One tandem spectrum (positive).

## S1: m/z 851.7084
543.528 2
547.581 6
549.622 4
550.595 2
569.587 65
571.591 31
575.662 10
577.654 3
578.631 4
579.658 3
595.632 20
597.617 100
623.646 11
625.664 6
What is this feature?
C53H96NaO6+; most likely C53H96O6 as [M+Na]+. No structure assigned. Class: Glycerolipids. This scan alone may not settle the call. Retention 27.3 min.
Peaks:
547.581 C38H75O+
569.587 C37H77O3+
597.617 C39H81O3+

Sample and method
Organism or sample type: Homo sapiens
MS platform: LTQ Orbitrap Velos
Preparation in this study: Lipids extracted from cell monolayers by chloroform/methanol (MPLEx); lipid phase analysed by LC-MS/MS on an LTQ Orbitrap Velos, positive mode.
Time: 72 h
Method: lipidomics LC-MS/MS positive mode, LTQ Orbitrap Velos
Material: hepatocarcinoma cell line cells
Extract: chloroform/methanol lipid phase (MPLEx)
Treatment: Ebola virus infection
Study: Hepatocarcinoma cell line Lipidome response to Ebola (GNPS)
